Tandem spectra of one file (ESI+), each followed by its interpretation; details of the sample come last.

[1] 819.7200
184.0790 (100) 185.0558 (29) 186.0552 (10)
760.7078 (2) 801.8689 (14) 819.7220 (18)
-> Best ion formula, uncertain: C47H98N2O6P+. What was isolated is the M+2 isotope of that ion. Elutes at 24.7 min.

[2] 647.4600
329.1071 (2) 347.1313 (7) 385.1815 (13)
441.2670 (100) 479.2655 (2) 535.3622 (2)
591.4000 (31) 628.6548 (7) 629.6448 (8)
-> Best ion formula, uncertain: C42H64O3P+. This scan alone may not settle the call. Elutes at 24.7 min.

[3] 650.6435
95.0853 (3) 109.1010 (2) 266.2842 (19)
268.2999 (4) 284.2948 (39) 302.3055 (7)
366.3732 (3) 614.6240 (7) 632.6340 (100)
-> Tentatively the lipid Cer 42:1;O2 (C42H83NO3, [M+H]+). Estimated probability 0.67. Elutes at 24.7 min.
Fragment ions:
  266.2842 C18H36N+
  284.2948 C18H38NO+
  302.3055 C18H40NO2+
  614.6240 C42H80NO+ loss of 2 H2O
  632.6340 C42H82NO2+ loss of H2O

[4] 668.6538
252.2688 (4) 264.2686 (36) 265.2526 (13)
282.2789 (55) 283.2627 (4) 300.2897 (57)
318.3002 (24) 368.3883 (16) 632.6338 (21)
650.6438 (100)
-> Probably Cer 42:0;O3, C42H85NO4, as [M+H]+. Estimated probability 0.74. Elutes at 24.8 min.
Fragment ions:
  252.2688 C17H34N+
  264.2686 C18H34N+
  265.2526 C18H33O+
  282.2789 C18H36NO+
  300.2897 C18H38NO2+
  318.3002 C18H40NO3+
  368.3883 C24H50NO+
  632.6338 C42H82NO2+ loss of 2 H2O
  650.6438 C42H84NO3+ loss of H2O

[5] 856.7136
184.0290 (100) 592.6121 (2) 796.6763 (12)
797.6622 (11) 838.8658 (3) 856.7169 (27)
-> Tentatively the lipid PC O-42:2 (C50H98NO7P, [M+H]+). This scan alone may not settle the call. Estimated probability 0.68. Elutes at 24.8 min.
Fragment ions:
  184.0290 C8H9O3P+•
  856.7169 precursor

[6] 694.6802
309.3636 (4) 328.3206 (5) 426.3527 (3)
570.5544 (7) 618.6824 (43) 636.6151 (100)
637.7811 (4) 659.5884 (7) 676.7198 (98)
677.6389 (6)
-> Likely inorganic or metal-containing ion. Estimated probability 0.65. Elutes at 24.9 min.

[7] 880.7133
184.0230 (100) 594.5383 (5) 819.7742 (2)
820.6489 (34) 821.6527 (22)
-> Best ion formula, uncertain: C52H99NO7P+. Elutes at 24.9 min.

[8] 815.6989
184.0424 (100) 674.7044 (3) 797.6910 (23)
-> Composition C47H96N2O6P+; not identified further. This scan alone may not settle the call. Elutes at 25.0 min.

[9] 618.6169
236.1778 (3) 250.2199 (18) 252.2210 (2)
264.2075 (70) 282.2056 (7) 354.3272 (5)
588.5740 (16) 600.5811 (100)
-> C41H80NO2+; most likely C41H81NO3 as [M+H-H2O]+. No structure assigned. Class: Sphingolipids. This scan alone may not settle the call. Estimated probability 0.92. Elutes at 25.0 min.
Fragment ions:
  264.2075 C17H28O2+•
  600.5811 C41H76O2+•

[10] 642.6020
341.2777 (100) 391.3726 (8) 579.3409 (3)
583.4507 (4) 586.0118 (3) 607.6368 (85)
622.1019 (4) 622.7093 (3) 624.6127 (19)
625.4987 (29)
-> Best ion formula, uncertain: C39H80NO5+. Some main peaks are unassigned, so the spectrum may be mixed. Elutes at 25.1 min.

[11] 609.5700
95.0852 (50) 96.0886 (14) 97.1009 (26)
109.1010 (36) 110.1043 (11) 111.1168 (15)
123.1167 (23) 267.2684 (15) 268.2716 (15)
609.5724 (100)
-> Formula candidates: C41H73N2O+, score 0.13. By mass alone: 123.1167 C9H15+, 111.1168 C8H15+, 109.1010 C8H13+, 97.1009 C7H13+, 95.0852 C7H11+. Elutes at 25.1 min.

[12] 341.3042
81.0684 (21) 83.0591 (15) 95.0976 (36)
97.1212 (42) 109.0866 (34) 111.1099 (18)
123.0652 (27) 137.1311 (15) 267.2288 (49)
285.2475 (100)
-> Best ion formula, uncertain: C21H41O3+. This scan alone may not settle the call. Some main peaks are unassigned, so the spectrum may be mixed. Elutes at 25.1 min.

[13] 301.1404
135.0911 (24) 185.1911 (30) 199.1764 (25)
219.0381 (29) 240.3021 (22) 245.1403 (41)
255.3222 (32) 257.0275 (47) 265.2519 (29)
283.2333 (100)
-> Best ion formula, uncertain: C16H22NaO4+. This scan alone may not settle the call. Some main peaks are unassigned, so the spectrum may be mixed. Elutes at 25.1 min.

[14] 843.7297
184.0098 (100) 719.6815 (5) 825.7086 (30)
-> Best ion formula, uncertain: C49H100N2O6P+. This scan alone may not settle the call. Elutes at 25.1 min.

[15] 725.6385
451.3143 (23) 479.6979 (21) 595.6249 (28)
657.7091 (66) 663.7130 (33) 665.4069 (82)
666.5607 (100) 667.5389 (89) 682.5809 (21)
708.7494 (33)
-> Composition C43H85N2O6+; not identified further. This ion alone may not settle the call. Elutes at 25.2 min.

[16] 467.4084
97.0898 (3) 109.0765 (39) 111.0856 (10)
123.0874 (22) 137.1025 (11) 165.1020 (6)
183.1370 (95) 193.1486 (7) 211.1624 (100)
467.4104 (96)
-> Best ion formula, uncertain: C29H55O4+. This scan alone may not settle the call. Elutes at 25.2 min.

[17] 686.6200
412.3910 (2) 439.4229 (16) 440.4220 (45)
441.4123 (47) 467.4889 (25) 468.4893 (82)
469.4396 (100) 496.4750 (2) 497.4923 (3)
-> Best ion formula, uncertain: C41H82NO6+. What was isolated is the M+2 isotope of that ion. Elutes at 25.2 min.

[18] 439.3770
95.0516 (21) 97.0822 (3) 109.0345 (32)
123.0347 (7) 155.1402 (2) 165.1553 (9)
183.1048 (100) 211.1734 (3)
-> Best ion formula, uncertain: C27H51O4+. This scan alone may not settle the call. Some main peaks are unassigned, so the spectrum may be mixed. Elutes at 25.2 min.

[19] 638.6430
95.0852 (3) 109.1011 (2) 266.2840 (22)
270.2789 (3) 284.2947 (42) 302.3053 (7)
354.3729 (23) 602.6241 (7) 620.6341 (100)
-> Probably Cer 41:0;O2, C41H83NO3, as [M+H]+. Estimated probability 0.82. Elutes at 25.2 min.
Fragment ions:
  266.2840 C18H36N+
  284.2947 C18H38NO+
  302.3053 C18H40NO2+
  354.3729 C23H48NO+
  602.6241 C41H80NO+ loss of 2 H2O
  620.6341 C41H82NO2+ loss of H2O

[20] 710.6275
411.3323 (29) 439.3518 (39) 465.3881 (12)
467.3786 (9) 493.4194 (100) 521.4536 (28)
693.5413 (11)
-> Composition C43H84NO6+; not identified further. Some main peaks are unassigned, so the spectrum may be mixed. Elutes at 25.2 min.

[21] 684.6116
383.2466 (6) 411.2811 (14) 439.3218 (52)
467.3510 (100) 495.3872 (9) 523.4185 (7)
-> Composition C41H82NO6+; not identified further. This scan alone may not settle the call. Some main peaks are unassigned, so the spectrum may be mixed. Elutes at 25.3 min.

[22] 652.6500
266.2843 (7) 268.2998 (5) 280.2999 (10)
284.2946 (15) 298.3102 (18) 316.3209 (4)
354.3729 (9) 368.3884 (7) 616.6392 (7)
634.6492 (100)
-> Best ion formula, uncertain: C42H84NO3+. What was isolated is the M+2 isotope of that ion. Elutes at 25.4 min.

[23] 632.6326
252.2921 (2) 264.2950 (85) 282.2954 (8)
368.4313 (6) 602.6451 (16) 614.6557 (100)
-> Best ion formula, uncertain: C42H82NO2+. This scan alone may not settle the call. Some main peaks are unassigned, so the spectrum may be mixed. Elutes at 25.4 min.

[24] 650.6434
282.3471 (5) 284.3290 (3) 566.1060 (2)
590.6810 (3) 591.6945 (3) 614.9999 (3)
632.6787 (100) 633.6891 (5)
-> Composition C42H84NO3+; not identified further. This scan alone may not settle the call. Some main peaks are unassigned, so the spectrum may be mixed. Elutes at 25.5 min.

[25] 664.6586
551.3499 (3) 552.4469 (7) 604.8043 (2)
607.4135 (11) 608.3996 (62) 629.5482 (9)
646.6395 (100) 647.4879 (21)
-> Best ion formula, uncertain: C43H86NO3+. Elutes at 25.5 min.

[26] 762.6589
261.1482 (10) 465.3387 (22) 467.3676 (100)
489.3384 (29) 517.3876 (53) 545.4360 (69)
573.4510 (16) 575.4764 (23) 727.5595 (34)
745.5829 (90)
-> Best ion formula, uncertain: C47H88NO6+. Some main peaks are unassigned, so the spectrum may be mixed. Elutes at 25.6 min.

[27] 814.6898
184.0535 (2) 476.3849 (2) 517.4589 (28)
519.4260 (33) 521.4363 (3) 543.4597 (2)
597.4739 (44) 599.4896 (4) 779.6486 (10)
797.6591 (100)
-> Best ion formula, uncertain: C51H92NO6+. This scan alone may not settle the call. Estimated probability 0.87. Elutes at 25.7 min.
Fragment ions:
  517.4589 C34H61O3+
  519.4260 C32H57NO4+•
  597.4739 C38H63NO4+•

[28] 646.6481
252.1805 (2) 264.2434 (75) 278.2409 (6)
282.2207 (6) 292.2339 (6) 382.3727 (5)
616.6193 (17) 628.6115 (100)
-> Best ion formula, uncertain: C43H84NO2+. This scan alone may not settle the call. Elutes at 25.7 min.

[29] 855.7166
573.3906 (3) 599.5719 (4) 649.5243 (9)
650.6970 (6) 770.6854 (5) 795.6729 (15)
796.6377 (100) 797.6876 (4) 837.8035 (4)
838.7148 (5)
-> Best ion formula, uncertain: C53H95N2O6+. This ion alone may not settle the call. Elutes at 25.7 min.

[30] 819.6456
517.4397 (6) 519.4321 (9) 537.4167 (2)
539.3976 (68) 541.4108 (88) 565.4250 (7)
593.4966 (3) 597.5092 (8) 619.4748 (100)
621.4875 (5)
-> Composition C51H88NaO6+; not identified further. This scan alone may not settle the call. Elutes at 25.7 min.

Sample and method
Organism: Homo sapiens
Mass spectrometer: LTQ Velos ETD
Sample: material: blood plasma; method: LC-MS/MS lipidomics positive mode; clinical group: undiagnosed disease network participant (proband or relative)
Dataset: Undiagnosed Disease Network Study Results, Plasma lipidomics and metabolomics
